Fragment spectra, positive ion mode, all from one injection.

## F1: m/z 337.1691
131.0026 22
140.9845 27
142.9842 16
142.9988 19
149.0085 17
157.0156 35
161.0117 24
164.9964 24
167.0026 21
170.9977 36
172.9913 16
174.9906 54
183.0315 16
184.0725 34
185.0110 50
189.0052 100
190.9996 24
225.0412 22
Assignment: Likely metal adduct ion. Elutes at 7.9 min.

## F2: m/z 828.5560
86.0987 7
146.9822 56
184.0738 100
185.0763 11
513.2370 5 C27H39NaO6P+
623.5053 13
624.5035 6
645.4883 70
646.4910 34
647.4990 14
769.4830 33 C43H71NaO8P+ (loss of C3H9N)
770.4875 12
771.5016 7 C43H73NaO8P+ (loss of C3H7N)
828.5522 28 precursor
Assignment: Best ion formula, uncertain: C46H80NNaO8P+. Class: Glycerophospholipids. Elutes at 7.9 min.

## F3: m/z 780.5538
86.0971 4 C5H12N+
146.9820 100 C2H5NaO4P+
164.9928 4
184.0735 80
465.2391 5 C23H39NaO6P+
575.5059 36
576.5095 14
597.4876 73
598.4907 29
599.4958 6
721.4807 54 C39H71NaO8P+ (loss of C3H9N)
722.4838 23
723.4894 6
780.5537 60 precursor
Assignment: A weak lead: PC 34:2, C42H80NO8P, [M+Na]+. Elutes at 8.2 min.

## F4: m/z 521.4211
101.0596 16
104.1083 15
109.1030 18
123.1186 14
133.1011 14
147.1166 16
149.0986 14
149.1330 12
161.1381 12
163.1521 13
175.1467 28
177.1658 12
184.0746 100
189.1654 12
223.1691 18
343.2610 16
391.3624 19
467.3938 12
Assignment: Fragments with one fitting formula: 149.1330 C11H17+, 123.1186 C9H15+, 104.1083 C5H14NO+. Elutes at 8.3 min.

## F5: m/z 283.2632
81.0680 14 C6H9+
91.0523 14 C7H7+ (loss of C11H28O2)
93.0705 36 C7H9+ (loss of C11H26O2)
95.0876 24
97.0660 26 C6H9O+ (loss of C12H26O)
97.1020 14 C7H13+ (loss of C11H22O2)
107.0861 80 C8H11+ (loss of C10H24O2)
109.1011 31 C8H13+ (loss of C10H22O2)
111.0807 29 C7H11O+ (loss of C11H24O)
121.1009 100 C9H13+ (loss of C9H22O2)
123.1155 15 C9H15+ (loss of C9H20O2)
125.0951 22 C8H13O+ (loss of C10H22O)
135.1167 49 C10H15+ (loss of C8H20O2)
139.1106 27 C9H15O+ (loss of C9H20O)
149.1339 28 C11H17+ (loss of C7H18O2)
163.1511 18
177.1624 14
191.1789 14
Assignment: Likely formula C18H34O2 ([M+H]+, ion C18H35O2+). Class: Fatty Acyls. Elutes at 8.3 min.

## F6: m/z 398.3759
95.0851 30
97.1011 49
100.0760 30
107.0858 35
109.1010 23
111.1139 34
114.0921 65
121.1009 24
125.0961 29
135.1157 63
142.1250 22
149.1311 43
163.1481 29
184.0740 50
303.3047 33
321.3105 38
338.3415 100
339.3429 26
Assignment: Fragments with one fitting formula: 97.1011 C7H13+. Candidate ion formulas, none certain: C23H48N3O2+ 0.10. Elutes at 9.1 min.

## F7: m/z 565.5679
281.2941 12 C18H37N2+
282.2793 100 C18H36NO+
283.2833 17
299.3058 12 C18H39N2O+
300.3082 5
309.3256 14 C20H41N2+
310.3103 92 C20H40NO+
311.3131 20
327.3362 17 C20H43N2O+
Assignment: [M+H]+ of C36H72N2O2; probably N-[2-(hexadecanoylamino)ethyl]octadecanamide, CCCCCCCCCCCCCCCCCC(=O)NCCNC(=O)CCCCCCCCCCCCCCC or a near isomer. Class: Fatty Acyls. Elutes at 9.4 min.
Ranked candidates for C36H72N2O2 [M+H]+: N-[2-(hexadecanoylamino)ethyl]octadecanamide, CCCCCCCCCCCCCCCCCC(=O)NCCNC(=O)CCCCCCCCCCCCCCC, p=0.73; other, p=0.27

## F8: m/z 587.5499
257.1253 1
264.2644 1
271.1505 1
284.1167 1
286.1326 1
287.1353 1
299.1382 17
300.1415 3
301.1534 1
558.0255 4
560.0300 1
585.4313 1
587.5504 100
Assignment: Ion formula C36H72N2NaO2+; adduct and structure open. This ion alone may not settle the call. Elutes at 9.4 min.

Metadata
Organism: Homo sapiens
Instrument: maXis
Sample: material: plasma
Dataset: S aureus infection biomarkers
